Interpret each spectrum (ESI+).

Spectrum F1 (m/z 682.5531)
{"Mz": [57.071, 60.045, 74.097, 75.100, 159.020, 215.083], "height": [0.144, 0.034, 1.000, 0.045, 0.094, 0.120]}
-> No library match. Tentative formulas, best first: C40H77NO5P+ (score 0.50, explains 68%). By mass alone: 74.097 C4H12N+. It comes off at 736 s.

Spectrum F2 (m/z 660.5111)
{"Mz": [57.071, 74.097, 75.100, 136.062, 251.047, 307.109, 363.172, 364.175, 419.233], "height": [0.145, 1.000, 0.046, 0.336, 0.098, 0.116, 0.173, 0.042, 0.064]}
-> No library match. No confident formula. By mass alone: 136.062 C5H6N5+, 74.097 C4H12N+. Often a marker: 136.062 (protonated adenine); isomers are possible. It comes off at 744 s.

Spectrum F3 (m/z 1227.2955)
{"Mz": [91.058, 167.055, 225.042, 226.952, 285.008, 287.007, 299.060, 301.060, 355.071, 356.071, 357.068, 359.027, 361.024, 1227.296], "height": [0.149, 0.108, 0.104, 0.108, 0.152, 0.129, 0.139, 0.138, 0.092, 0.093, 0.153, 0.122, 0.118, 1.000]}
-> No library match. No confident formula. It comes off at 739 s.

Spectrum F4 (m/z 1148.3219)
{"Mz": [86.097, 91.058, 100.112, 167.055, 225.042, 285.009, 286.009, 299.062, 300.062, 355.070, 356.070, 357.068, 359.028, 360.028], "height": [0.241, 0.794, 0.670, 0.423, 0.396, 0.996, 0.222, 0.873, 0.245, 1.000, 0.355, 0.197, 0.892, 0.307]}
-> Reads as siloxane background ion. It comes off at 725 s.

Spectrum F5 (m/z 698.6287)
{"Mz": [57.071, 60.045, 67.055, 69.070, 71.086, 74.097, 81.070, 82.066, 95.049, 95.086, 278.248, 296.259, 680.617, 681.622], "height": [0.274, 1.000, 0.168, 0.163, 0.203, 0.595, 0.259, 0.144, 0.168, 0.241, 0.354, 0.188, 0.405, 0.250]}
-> A weak lead: Cer 42:1;O5, C42H83NO6, [M+H]+. It comes off at 743 s.

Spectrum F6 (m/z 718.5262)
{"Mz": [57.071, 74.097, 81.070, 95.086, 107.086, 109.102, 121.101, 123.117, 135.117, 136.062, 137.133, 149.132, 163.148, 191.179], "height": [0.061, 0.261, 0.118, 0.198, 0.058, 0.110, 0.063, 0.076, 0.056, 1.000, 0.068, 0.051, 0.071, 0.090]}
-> Best ion formula, uncertain: C43H68N5O4+. It comes off at 737 s.

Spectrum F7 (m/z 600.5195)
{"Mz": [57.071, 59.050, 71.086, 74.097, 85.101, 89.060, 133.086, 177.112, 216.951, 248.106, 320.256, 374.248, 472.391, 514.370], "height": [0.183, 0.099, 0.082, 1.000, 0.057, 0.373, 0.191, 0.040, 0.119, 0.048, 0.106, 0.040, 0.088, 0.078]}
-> Best ion formula, uncertain: C35H70NO6+. It comes off at 725 s.

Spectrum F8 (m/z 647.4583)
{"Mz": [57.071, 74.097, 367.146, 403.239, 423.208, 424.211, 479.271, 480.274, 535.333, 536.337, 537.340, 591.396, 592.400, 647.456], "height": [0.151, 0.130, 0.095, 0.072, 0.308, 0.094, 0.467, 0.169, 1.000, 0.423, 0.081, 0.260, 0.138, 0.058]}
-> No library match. No confident formula. Neutral losses: C4H8 to 591.396. By mass alone: 74.097 C4H12N+. It comes off at 727 s.

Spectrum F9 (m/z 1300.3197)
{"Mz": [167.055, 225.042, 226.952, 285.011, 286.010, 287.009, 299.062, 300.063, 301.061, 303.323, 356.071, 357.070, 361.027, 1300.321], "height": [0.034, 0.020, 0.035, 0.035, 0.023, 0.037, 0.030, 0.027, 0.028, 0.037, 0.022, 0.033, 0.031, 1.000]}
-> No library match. No confident formula. It comes off at 710 s.

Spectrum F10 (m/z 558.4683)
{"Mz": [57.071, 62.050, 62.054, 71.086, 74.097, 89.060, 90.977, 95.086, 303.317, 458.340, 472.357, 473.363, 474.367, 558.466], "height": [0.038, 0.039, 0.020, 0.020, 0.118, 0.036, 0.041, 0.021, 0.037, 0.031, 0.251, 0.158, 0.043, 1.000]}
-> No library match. No confident formula. By mass alone: 95.086 C7H11+, 89.060 C4H9O2+. It comes off at 749 s.

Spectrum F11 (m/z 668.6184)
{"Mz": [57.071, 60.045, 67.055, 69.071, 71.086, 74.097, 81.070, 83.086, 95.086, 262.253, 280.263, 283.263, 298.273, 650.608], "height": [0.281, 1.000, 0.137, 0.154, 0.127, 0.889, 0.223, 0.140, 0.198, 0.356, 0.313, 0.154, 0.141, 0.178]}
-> Likely formula C41H81NO5 ([M+H]+, ion C41H82NO5+). It comes off at 723 s.

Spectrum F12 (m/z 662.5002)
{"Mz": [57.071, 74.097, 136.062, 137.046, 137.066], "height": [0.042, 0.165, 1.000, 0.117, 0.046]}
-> [M+H]+ of C40H63N5O3; a weak lead is adenosylhopane, CC(CCC1OC(n2cnc3c(N)ncnc32)C(O)C1O)C1CCC2(C)C1CCC1(C)C2CCC2C3(C)CCCC(C)(C)C3CCC21C or something close to it. It comes off at 723 s.
Ranked candidates for C40H63N5O3 [M+H]+: adenosylhopane, CC(CCC1OC(n2cnc3c(N)ncnc32)C(O)C1O)C1CCC2(C)C1CCC1(C)C2CCC2C3(C)CCCC(C)(C)C3CCC21C 0.19 | CC(CCC1OC(n2cnc3c(N)ncnc32)C(O)C1O)C1CC2CCC3(C)C(CCC4C5(C)CCCC(C)(C)C5CCC43C)C2(C)C1 0.03 | other 0.78

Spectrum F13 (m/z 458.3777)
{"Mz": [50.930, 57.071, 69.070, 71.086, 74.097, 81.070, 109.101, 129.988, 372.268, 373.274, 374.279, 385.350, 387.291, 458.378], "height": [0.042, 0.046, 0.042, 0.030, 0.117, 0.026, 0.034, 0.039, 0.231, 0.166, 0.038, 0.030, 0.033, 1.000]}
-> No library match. No confident formula. By mass alone: 109.101 C8H13+, 81.070 C6H9+, 71.086 C5H11+, 69.070 C5H9+. It comes off at 727 s.

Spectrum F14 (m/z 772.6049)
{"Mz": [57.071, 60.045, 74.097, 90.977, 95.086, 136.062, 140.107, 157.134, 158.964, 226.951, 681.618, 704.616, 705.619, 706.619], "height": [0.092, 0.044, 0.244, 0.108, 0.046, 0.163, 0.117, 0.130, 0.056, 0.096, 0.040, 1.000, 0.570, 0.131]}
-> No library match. No confident formula. By mass alone: 157.134 C8H17N2O+, 140.107 C8H14NO+, 136.062 C5H6N5+, 74.097 C4H12N+. Often a marker: 136.062 (protonated adenine); isomers are possible. It comes off at 756 s.

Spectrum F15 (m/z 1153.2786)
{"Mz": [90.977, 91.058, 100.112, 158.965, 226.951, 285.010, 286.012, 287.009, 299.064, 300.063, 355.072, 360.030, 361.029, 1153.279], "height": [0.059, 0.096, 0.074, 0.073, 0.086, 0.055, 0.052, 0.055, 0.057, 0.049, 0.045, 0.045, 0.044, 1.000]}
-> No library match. No confident formula. By mass alone: 100.112 C6H14N+. It comes off at 732 s.

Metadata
Source given for the study: environmental samples
MS platform: Q Exactive HF
Preparation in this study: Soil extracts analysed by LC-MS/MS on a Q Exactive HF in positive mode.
This injection: material: forest soil; method: positive mode LC-MS/MS, Q Exactive HF; setting: forest
Study: Tuebingen Forest Soil Meta-Metabolome
